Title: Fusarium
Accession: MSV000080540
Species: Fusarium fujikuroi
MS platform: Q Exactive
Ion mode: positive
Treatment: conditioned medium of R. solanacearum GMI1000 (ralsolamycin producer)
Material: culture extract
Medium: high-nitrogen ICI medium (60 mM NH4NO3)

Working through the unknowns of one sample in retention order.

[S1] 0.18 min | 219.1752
strong (>30%): 219.175 [precursor]
medium (5-30%): 205.159 [C14H21O+ (loss of CH2)]
weak (<5%): 206.162 203.144 [C14H19O+ (loss of CH4)] 196.957 194.944 178.947 176.972 159.117 [C12H15+ (loss of C3H8O)] 152.966 150.951 134.957 121.029 101.060
Tentative composition C15H23O+. Estimated probability 0.83.

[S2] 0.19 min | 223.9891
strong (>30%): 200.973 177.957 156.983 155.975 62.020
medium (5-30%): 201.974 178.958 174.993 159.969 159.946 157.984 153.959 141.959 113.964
Reads as inorganic or metal-containing ion. Estimated probability 0.80.

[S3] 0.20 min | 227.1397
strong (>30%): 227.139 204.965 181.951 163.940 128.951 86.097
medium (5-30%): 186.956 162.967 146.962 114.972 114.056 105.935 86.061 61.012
Fragments with one fitting formula: 114.056 C5H8NO2+, 86.097 C5H12N+, 86.061 C4H8NO+. Often a marker: 86.097 (leucine or isoleucine immonium); isomers are possible.

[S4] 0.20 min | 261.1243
strong (>30%): 261.124 [precursor] 120.081 [C8H10N+ (loss of C6H7NO3)]
medium (5-30%): 233.128 218.944 215.118 [C13H15N2O+ (loss of CH2O2)] 193.993 180.102 [C10H14NO2+ (loss of C4H3NO)] 136.076 [C8H10NO+ (loss of C6H7NO2)] 134.097 [C9H12N+ (loss of C5H5NO3)] 121.085 114.055 [C5H8NO2+ (loss of C9H9NO)] 86.061 [C4H8NO+ (loss of C10H9NO2)] 73.066 [C4H9O+ (loss of C10H8N2O2)] 70.066 [C4H8N+ (loss of C10H9NO3)]
[M+H]+ of C14H16N2O3; a weak lead is cyclo(Phe-4-Hyp), O=C1C(Cc2ccccc2)N=C(O)C2CC(O)CN12 or something close to it. Estimated probability 0.56.
Ranked candidates for C14H16N2O3 [M+H]+: cyclo(Phe-4-Hyp), O=C1C(Cc2ccccc2)N=C(O)C2CC(O)CN12, p=0.17; cyclo(-L-Phe-D-6-Hyp), O=C1C(Cc2ccccc2)N=C(O)C2(O)CCCN12, p=0.07; not listed, p=0.76

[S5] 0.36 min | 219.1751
strong (>30%): 219.175 [precursor]
medium (5-30%): 205.159 [C14H21O+ (loss of CH2)]
weak (<5%): 206.163 204.965 203.144 [C14H19O+ (loss of CH4)] 196.957 194.944 178.946 172.954 152.967 150.951 134.956 121.029 101.060
Tentative composition C15H23O+. Estimated probability 0.83.

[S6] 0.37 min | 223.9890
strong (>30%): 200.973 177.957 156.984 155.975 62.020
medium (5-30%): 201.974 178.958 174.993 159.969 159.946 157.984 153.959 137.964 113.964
Reads as inorganic or metal-containing ion. Estimated probability 0.80.

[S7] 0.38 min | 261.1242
strong (>30%): 261.124 [precursor] 120.081 [C8H10N+ (loss of C6H7NO3)] 86.061 [C4H8NO+ (loss of C10H9NO2)]
medium (5-30%): 218.943 215.118 [C13H15N2O+ (loss of CH2O2)] 193.993 192.962 180.102 [C10H14NO2+ (loss of C4H3NO)] 170.976 136.076 [C8H10NO+ (loss of C6H7NO2)] 134.096 [C9H12N+ (loss of C5H5NO3)] 121.085 114.055 [C5H8NO2+ (loss of C9H9NO)] 70.066 [C4H8N+ (loss of C10H9NO3)]
[M+H]+ of C14H16N2O3; a weak lead is cyclo(Phe-4-Hyp), O=C1C(Cc2ccccc2)N=C(O)C2CC(O)CN12 or something close to it. Estimated probability 0.56.
Ranked candidates for C14H16N2O3 [M+H]+: cyclo(Phe-4-Hyp), O=C1C(Cc2ccccc2)N=C(O)C2CC(O)CN12, p=0.17; cyclo(-L-Phe-D-6-Hyp), O=C1C(Cc2ccccc2)N=C(O)C2(O)CCCN12, p=0.07; not listed, p=0.76

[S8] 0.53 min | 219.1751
strong (>30%): 219.175 [precursor]
medium (5-30%): 205.159 [C14H21O+ (loss of CH2)]
weak (<5%): 206.162 204.965 203.143 [C14H19O+ (loss of CH4)] 196.957 194.944 178.946 172.954 150.951 134.957 121.029 101.060 73.066 [C4H9O+ (loss of C11H14)]
Tentative composition C15H23O+. Estimated probability 0.83.

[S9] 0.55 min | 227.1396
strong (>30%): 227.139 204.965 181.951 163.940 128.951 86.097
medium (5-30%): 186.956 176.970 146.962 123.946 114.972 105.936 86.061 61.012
Fragments with one fitting formula: 86.097 C5H12N+, 86.061 C4H8NO+. Often a marker: 86.097 (leucine or isoleucine immonium); isomers are possible.

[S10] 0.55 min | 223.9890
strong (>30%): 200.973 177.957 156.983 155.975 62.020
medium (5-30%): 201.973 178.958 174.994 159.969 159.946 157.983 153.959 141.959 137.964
Reads as inorganic or metal-containing ion. Estimated probability 0.80.

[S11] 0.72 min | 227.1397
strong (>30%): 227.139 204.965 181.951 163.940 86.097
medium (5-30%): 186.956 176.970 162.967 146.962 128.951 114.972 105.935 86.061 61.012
Fragments with one fitting formula: 86.097 C5H12N+, 86.061 C4H8NO+. Often a marker: 86.097 (leucine or isoleucine immonium); isomers are possible.

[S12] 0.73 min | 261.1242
strong (>30%): 261.124 [precursor] 120.081 [C8H10N+ (loss of C6H7NO3)] 86.061 [C4H8NO+ (loss of C10H9NO2)]
medium (5-30%): 233.129 [C13H17N2O2+ (loss of CO)] 218.944 215.118 [C13H15N2O+ (loss of CH2O2)] 193.993 180.102 [C10H14NO2+ (loss of C4H3NO)] 136.076 [C8H10NO+ (loss of C6H7NO2)] 134.097 [C9H12N+ (loss of C5H5NO3)] 129.055 [C6H9O3+ (loss of C8H8N2)] 121.084 114.055 [C5H8NO2+ (loss of C9H9NO)] 83.050 [C5H7O+ (loss of C9H10N2O2)]
[M+H]+ of C14H16N2O3; a weak lead is cyclo(Phe-4-Hyp), O=C1C(Cc2ccccc2)N=C(O)C2CC(O)CN12 or something close to it. Likely class: Carboxylic acids and derivatives. Estimated probability 0.56.
Ranked candidates for C14H16N2O3 [M+H]+: cyclo(Phe-4-Hyp), O=C1C(Cc2ccccc2)N=C(O)C2CC(O)CN12, p=0.17; cyclo(-L-Phe-D-6-Hyp), O=C1C(Cc2ccccc2)N=C(O)C2(O)CCCN12, p=0.07; not listed, p=0.76

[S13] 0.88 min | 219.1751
strong (>30%): 219.175 [precursor]
medium (5-30%): 205.159 [C14H21O+ (loss of CH2)]
weak (<5%): 206.162 204.965 203.144 [C14H19O+ (loss of CH4)] 194.944 178.947 172.954 152.967 150.951 134.956 121.029 101.061 73.066 [C4H9O+ (loss of C11H14)]
Tentative composition C15H23O+. Estimated probability 0.83.

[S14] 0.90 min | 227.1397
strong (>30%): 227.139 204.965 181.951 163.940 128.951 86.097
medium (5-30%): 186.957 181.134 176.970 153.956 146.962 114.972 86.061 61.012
Fragments with one fitting formula: 86.097 C5H12N+, 86.061 C4H8NO+. Often a marker: 86.097 (leucine or isoleucine immonium); isomers are possible.

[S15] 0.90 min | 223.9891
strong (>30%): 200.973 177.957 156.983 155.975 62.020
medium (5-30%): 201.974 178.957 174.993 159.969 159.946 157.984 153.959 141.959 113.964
Reads as inorganic or metal-containing ion. Estimated probability 0.80.

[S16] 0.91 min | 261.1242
strong (>30%): 261.124 [precursor] 120.081 [C8H10N+ (loss of C6H7NO3)] 86.061 [C4H8NO+ (loss of C10H9NO2)]
medium (5-30%): 233.128 218.943 215.118 [C13H15N2O+ (loss of CH2O2)] 193.993 180.102 [C10H14NO2+ (loss of C4H3NO)] 149.023 [C8H5O3+ (loss of C6H12N2)] 136.076 [C8H10NO+ (loss of C6H7NO2)] 134.097 [C9H12N+ (loss of C5H5NO3)] 121.084 114.055 [C5H8NO2+ (loss of C9H9NO)] 70.066 [C4H8N+ (loss of C10H9NO3)]
[M+H]+ of C14H16N2O3; a weak lead is cyclo(Phe-4-Hyp), O=C1C(Cc2ccccc2)N=C(O)C2CC(O)CN12 or something close to it. Estimated probability 0.56.
Ranked candidates for C14H16N2O3 [M+H]+: cyclo(Phe-4-Hyp), O=C1C(Cc2ccccc2)N=C(O)C2CC(O)CN12, p=0.17; cyclo(-L-Phe-D-6-Hyp), O=C1C(Cc2ccccc2)N=C(O)C2(O)CCCN12, p=0.07; not listed, p=0.76

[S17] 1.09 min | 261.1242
strong (>30%): 261.124 [precursor] 120.081 [C8H10N+ (loss of C6H7NO3)] 86.061 [C4H8NO+ (loss of C10H9NO2)]
medium (5-30%): 233.128 218.944 215.118 [C13H15N2O+ (loss of CH2O2)] 204.139 193.993 189.076 180.102 [C10H14NO2+ (loss of C4H3NO)] 134.097 [C9H12N+ (loss of C5H5NO3)] 121.084 114.055 [C5H8NO2+ (loss of C9H9NO)] 73.066 [C4H9O+ (loss of C10H8N2O2)]
[M+H]+ of C14H16N2O3; a weak lead is cyclo(Phe-4-Hyp), O=C1C(Cc2ccccc2)N=C(O)C2CC(O)CN12 or something close to it. Likely class: Carboxylic acids and derivatives. Estimated probability 0.56.
Ranked candidates for C14H16N2O3 [M+H]+: cyclo(Phe-4-Hyp), O=C1C(Cc2ccccc2)N=C(O)C2CC(O)CN12, p=0.17; cyclo(-L-Phe-D-6-Hyp), O=C1C(Cc2ccccc2)N=C(O)C2(O)CCCN12, p=0.07; not listed, p=0.76

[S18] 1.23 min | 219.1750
strong (>30%): 219.175 [precursor] 205.159 [C14H21O+ (loss of CH2)]
medium (5-30%): 203.143 [C14H19O+ (loss of CH4)]
weak (<5%): 206.163 204.965 196.957 194.944 178.947 172.953 152.967 150.952 134.956 121.029 101.060
Tentative composition C15H23O+. Estimated probability 0.83.

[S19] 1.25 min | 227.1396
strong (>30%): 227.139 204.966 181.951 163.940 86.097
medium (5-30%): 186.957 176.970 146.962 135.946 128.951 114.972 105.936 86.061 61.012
Fragments with one fitting formula: 86.097 C5H12N+, 86.061 C4H8NO+. Often a marker: 86.097 (leucine or isoleucine immonium); isomers are possible.

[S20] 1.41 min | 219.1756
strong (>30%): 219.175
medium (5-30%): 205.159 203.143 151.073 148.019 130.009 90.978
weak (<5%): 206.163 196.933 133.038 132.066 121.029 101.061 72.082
Tentative composition C15H23O+.

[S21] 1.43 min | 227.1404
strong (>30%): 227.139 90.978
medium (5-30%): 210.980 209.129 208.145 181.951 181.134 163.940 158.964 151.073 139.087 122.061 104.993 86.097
Fragments with one fitting formula: 139.087 C7H11N2O+, 122.061 C7H8NO+, 86.097 C5H12N+. Often a marker: 86.097 (leucine or isoleucine immonium); isomers are possible.

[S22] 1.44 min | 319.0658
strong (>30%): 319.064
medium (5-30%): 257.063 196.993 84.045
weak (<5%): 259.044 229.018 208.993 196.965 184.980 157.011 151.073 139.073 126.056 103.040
Fragments with one fitting formula: 126.056 C6H8NO2+, 103.040 C4H7O3+, 84.045 C4H6NO+. Often a marker: 84.045 (glutamate or glutamine fragment); isomers are possible.

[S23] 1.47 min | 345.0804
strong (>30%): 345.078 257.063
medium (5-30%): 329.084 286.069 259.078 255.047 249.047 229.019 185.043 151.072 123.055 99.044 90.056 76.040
Fragments with one fitting formula: 99.044 C5H7O2+, 90.056 C3H8NO2+, 76.040 C2H6NO2+.

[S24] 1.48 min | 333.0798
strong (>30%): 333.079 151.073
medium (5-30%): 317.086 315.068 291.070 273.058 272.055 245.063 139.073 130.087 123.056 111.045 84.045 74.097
Reads as metal adduct ion. Estimated probability 0.54.

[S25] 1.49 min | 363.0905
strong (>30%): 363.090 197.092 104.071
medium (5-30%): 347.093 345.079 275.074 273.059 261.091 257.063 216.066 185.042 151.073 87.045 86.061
Tentative composition C12H20NaO11+. A better scan would help confirm this.

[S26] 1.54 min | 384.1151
strong (>30%): 252.073
medium (5-30%): 384.114 [precursor] 326.103 308.092 253.076 234.062 [C8H12NO7+ (loss of C6H6N4O)] 223.072 [C10H11N2O4+ (loss of C4H7N3O4)] 145.050 [C6H9O4+] 90.056 [C3H8NO2+]
weak (<5%): 151.073 127.039 [C6H7O3+] 111.045 [C6H7O2+] 97.029 [C5H5O2+] 86.061 [C4H8NO+]
[M+H]+ of C14H17N5O8, probably S-N6-succinyladenosine, O=C(O)CC(Nc1ncnc2c1ncn2C1OC(CO)C(O)C1O)C(=O)O. Estimated probability 0.79.
Ranked candidates for C14H17N5O8 [M+H]+: S-N6-succinyladenosine, O=C(O)CC(Nc1ncnc2c1ncn2C1OC(CO)C(O)C1O)C(=O)O, p=0.79; not listed, p=0.21

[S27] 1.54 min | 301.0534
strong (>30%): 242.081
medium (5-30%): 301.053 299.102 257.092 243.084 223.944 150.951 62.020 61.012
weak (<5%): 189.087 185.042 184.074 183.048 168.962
Reads as metal adduct ion. Estimated probability 0.56.

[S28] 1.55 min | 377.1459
strong (>30%): 360.119 [C17H18N3O6+ (loss of NH3)]
medium (5-30%): 375.089 361.122 361.074 334.140 [C16H20N3O5+ (loss of HNCO)] 317.085 316.082 [C16H14NO6+ (loss of CH7N3)] 300.098 [C15H14N3O4+ (loss of C2H7NO2)] 282.088 [C15H12N3O3+ (loss of C2H9NO3)] 274.119 [C14H16N3O3+ (loss of C3H5NO3)] 229.097 [C13H13N2O2+ (loss of C4H8N2O4)]
weak (<5%): 257.091 227.052 151.073 [C4H11N2O4+]
The ion is C17H21N4O6+. A better scan would help confirm this. Estimated probability 0.94.

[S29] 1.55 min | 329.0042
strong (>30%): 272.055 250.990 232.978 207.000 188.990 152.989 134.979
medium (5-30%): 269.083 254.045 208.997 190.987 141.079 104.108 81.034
Fragments with one fitting formula: 104.108 C5H14NO+, 81.034 C5H5O+. Often a marker: 104.108 (choline); isomers are possible.
